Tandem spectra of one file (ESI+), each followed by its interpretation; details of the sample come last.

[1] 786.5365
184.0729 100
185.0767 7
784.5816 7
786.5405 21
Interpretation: Tentative composition C44H78NNaO7P+. This ion alone may not settle the call. RT = 608 s

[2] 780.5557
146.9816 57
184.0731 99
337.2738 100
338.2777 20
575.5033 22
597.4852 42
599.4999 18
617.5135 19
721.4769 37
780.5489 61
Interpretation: Likely the lipid PC 36:5 (C44H78NO8P, [M+H]+). RT = 618 s

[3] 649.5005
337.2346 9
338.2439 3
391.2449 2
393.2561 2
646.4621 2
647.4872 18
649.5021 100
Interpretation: Tentative composition C37H70NaO7+. A better scan would help confirm this. RT = 621 s

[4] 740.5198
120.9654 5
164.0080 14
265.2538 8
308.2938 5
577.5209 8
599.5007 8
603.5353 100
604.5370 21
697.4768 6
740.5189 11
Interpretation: Tentative composition C41H75NO8P+. A better scan would help confirm this. RT = 631 s

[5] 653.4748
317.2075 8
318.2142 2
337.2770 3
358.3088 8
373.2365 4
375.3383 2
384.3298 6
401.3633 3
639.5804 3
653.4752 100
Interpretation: Tentative composition C39H66NaO6+. RT = 634 s

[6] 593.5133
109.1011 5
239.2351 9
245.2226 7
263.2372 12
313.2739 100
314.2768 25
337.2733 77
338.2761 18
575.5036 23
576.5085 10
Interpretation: Tentative composition C37H69O5+. RT = 637 s

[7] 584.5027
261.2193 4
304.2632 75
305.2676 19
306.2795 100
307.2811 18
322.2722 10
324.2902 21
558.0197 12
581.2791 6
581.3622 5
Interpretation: Ion C38H66NO3+, likely [M+H]+ of C38H65NO3; structure open. Likely class: Fatty Acyls. RT = 661 s.
Possible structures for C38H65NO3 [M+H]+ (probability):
CCC=CCC=CCC=CCCCCCCCC(=O)NCCOC(=O)CCCCCCCC=CCC=CCCCCC (in silico), p=0.11
none of these, p=0.89

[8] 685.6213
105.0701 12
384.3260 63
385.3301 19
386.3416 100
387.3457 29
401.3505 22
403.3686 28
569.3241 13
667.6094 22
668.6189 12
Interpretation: Tentative composition C44H81N2O3+. RT = 666 s.
Possible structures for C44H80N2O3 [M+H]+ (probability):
CCCCCCCCCCCCCCCCCC(=O)NCc1cccc(CNC(=O)CCCCCCCCCCC(O)CCCCCC)c1, p=0.26
none of these, p=0.74

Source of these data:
Source given for the study: food metagenome
Instrument: maXis
Preparation in this study: Standard ethanol extraction; C18 reversed-phase UHPLC; Bruker maXis Impact QTOF, positive polarity LC-MS/MS.
Extract: ethanol
Method: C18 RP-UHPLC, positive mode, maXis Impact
Title: GFOP - Food - Plate11 grain nut
